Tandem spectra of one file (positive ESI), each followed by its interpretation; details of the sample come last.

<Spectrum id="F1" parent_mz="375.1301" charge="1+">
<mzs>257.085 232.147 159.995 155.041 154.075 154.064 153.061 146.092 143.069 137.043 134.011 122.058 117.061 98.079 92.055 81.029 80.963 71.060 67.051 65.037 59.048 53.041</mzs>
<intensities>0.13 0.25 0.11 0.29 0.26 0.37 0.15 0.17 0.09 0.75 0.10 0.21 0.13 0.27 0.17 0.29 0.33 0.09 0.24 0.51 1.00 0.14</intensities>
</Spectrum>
Fragments with one fitting formula: 71.060 C3H7N2+, 59.048 C3H7O+. RT 85 s.

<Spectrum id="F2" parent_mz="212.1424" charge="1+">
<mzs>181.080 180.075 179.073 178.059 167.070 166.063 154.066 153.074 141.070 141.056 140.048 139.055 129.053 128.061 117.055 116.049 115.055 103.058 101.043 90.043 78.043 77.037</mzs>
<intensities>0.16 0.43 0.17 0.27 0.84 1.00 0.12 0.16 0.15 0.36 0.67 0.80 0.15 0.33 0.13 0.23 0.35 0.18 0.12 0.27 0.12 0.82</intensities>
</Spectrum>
Best ion formula, uncertain: C15H18N+. Much of the strong signal is not assigned to this ion. RT 82 s.

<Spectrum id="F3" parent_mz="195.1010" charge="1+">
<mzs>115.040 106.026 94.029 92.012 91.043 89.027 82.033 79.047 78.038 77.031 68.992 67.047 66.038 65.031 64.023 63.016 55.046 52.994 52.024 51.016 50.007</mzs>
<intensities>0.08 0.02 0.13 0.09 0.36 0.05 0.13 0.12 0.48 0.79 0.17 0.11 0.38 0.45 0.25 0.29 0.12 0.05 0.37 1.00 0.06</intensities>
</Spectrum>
Ion formula C11H15O3+; adduct and structure open. This scan alone may not settle the call. Much of the strong signal is not assigned to this ion. RT 79 s.

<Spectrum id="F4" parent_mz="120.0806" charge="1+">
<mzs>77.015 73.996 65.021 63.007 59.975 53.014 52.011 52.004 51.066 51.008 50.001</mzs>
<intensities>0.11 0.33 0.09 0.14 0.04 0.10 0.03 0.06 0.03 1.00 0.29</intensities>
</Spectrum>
Ion formula C8H10N+; adduct and structure open. This scan alone may not settle the call. Much of the strong signal is not assigned to this ion. RT 76 s.

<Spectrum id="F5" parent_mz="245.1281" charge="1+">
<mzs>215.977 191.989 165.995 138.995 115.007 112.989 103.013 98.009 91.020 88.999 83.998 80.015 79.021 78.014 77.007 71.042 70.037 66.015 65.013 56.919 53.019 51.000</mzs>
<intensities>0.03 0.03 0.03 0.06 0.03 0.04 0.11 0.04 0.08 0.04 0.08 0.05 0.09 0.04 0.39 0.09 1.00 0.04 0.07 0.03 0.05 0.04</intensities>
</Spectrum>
Best ion formula, uncertain: C14H17N2O2+. This scan alone may not settle the call. Much of the strong signal is not assigned to this ion. RT 78 s.

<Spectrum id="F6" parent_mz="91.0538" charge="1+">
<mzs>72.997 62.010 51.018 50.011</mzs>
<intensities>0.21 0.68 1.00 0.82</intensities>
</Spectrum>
Ion formula C7H7+; adduct and structure open. This scan alone may not settle the call. Much of the strong signal is not assigned to this ion. RT 81 s.

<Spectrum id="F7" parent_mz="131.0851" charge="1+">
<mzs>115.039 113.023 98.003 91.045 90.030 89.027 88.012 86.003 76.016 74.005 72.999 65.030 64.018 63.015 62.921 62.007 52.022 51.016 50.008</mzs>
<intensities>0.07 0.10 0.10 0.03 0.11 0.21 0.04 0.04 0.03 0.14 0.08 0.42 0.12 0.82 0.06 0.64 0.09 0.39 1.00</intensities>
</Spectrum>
Best ion formula, uncertain: C10H11+. This scan alone may not settle the call. Much of the strong signal is not assigned to this ion. RT 81 s.

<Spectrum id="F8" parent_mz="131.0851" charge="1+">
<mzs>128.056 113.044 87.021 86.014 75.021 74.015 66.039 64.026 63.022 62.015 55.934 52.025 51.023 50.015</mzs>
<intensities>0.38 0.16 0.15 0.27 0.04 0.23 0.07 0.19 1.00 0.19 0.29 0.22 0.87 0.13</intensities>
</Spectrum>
Best ion formula, uncertain: C10H11+. This scan alone may not settle the call. Estimated probability 0.82. RT 82 s.
Annotated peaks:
63.022 = C5H3+ (C5H8 lost)
51.023 = C4H3+ (C6H8 lost)

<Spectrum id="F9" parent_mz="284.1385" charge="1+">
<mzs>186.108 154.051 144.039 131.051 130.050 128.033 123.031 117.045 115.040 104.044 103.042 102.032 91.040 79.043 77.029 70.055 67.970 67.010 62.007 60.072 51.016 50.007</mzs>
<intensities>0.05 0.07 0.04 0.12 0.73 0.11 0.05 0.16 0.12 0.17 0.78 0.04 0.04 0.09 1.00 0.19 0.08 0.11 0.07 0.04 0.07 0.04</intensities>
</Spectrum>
Ion formula C16H18N3O2+; adduct and structure open. This scan alone may not settle the call. Much of the strong signal is not assigned to this ion. RT 80 s.

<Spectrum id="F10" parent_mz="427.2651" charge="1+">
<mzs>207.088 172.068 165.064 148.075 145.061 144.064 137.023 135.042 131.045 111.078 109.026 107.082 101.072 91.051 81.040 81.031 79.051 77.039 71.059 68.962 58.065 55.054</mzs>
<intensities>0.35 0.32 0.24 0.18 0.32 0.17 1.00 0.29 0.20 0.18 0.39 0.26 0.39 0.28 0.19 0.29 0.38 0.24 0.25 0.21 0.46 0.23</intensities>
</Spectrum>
Fragments with one fitting formula: 101.072 C4H9N2O+, 77.039 C6H5+, 71.059 C3H7N2+, 58.065 C3H8N+, 55.054 C4H7+. RT 88 s.

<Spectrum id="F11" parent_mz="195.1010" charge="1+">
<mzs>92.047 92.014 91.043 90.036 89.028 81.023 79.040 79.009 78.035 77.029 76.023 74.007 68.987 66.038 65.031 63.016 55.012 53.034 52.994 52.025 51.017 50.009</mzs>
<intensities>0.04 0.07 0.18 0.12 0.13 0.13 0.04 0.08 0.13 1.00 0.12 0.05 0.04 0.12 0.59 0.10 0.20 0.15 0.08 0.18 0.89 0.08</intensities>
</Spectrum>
Ion formula C11H15O3+; adduct and structure open. This scan alone may not settle the call. Much of the strong signal is not assigned to this ion. RT 79 s.

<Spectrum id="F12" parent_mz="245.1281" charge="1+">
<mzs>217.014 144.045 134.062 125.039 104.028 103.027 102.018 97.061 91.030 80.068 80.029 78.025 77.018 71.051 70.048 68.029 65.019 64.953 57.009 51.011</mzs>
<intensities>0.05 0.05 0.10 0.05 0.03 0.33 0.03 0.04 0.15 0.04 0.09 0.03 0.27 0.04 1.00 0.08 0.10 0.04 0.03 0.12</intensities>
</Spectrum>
Best ion formula, uncertain: C14H17N2O2+. This scan alone may not settle the call. Much of the strong signal is not assigned to this ion. RT 77 s.

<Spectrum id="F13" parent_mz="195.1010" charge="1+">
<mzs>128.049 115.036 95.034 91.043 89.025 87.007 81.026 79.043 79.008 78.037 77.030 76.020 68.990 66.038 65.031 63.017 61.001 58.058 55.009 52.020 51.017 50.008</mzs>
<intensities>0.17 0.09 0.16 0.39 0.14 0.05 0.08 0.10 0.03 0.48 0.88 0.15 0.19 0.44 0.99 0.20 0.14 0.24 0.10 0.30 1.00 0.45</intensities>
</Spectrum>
Ion formula C11H15O3+; adduct and structure open. This scan alone may not settle the call. Much of the strong signal is not assigned to this ion. RT 80 s.

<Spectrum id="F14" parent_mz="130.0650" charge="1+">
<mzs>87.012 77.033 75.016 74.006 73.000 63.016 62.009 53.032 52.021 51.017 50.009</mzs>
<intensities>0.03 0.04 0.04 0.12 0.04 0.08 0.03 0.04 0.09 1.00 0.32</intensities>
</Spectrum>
Best ion formula, uncertain: C9H8N+. Much of the strong signal is not assigned to this ion. RT 79 s.

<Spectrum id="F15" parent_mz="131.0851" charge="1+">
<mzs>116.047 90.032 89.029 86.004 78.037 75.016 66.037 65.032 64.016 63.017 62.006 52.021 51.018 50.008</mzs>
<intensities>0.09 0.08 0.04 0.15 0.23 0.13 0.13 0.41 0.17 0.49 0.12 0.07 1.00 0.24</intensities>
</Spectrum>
Best ion formula, uncertain: C10H11+. This scan alone may not settle the call. Much of the strong signal is not assigned to this ion. RT 81 s.

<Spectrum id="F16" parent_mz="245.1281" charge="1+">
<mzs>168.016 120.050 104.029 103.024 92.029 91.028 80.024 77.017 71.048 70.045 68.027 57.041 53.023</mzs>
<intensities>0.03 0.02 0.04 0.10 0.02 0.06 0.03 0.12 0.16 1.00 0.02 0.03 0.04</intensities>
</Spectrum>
Best ion formula, uncertain: C14H17N2O2+. This scan alone may not settle the call. Much of the strong signal is not assigned to this ion. RT 76 s.

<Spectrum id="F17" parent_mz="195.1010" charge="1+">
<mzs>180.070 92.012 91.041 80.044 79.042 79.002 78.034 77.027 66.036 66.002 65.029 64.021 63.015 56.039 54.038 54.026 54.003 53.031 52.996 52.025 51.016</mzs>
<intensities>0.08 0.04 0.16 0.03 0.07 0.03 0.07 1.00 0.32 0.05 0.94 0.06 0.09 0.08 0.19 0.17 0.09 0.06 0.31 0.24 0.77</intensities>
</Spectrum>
Ion formula C11H15O3+; adduct and structure open. This scan alone may not settle the call. Much of the strong signal is not assigned to this ion. RT 81 s.

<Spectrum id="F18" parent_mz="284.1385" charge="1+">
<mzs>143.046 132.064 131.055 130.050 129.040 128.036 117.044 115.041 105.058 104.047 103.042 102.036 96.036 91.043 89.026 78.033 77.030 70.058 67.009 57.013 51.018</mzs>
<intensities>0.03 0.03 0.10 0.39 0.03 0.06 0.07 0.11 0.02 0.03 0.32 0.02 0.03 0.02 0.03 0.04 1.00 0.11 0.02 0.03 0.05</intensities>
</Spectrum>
Ion formula C16H18N3O2+; adduct and structure open. This scan alone may not settle the call. Much of the strong signal is not assigned to this ion. RT 78 s.

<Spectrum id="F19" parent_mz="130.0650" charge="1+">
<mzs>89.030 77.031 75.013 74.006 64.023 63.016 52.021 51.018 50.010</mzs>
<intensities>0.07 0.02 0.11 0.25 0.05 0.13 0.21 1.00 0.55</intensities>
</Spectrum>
Best ion formula, uncertain: C9H8N+. Much of the strong signal is not assigned to this ion. RT 78 s.

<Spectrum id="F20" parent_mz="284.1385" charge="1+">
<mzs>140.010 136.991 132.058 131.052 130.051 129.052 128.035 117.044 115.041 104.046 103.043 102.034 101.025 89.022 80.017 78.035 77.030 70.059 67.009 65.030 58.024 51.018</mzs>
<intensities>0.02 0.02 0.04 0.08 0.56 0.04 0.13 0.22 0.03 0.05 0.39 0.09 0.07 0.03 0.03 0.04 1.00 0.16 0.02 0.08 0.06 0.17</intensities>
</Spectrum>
Ion formula C16H18N3O2+; adduct and structure open. This scan alone may not settle the call. Much of the strong signal is not assigned to this ion. RT 79 s.

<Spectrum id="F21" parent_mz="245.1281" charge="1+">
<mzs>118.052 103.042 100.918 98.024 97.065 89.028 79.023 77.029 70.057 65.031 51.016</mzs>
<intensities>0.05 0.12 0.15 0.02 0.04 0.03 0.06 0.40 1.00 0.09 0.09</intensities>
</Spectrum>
Best ion formula, uncertain: C14H17N2O2+. This scan alone may not settle the call. Much of the strong signal is not assigned to this ion. RT 78 s.

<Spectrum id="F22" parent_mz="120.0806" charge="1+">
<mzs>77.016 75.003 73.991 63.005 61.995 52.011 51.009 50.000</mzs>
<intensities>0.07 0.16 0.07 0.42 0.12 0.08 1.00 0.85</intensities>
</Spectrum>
Ion formula C8H10N+; adduct and structure open. This scan alone may not settle the call. Much of the strong signal is not assigned to this ion. RT 76 s.

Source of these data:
Organism: Antarctic bacteria
Mass spectrometer: Agilent QTOF
Sample: medium: CGA
Project: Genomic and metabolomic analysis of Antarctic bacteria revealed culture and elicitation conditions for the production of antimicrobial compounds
Keywords: Metabolome, Antarctic, Bacteria
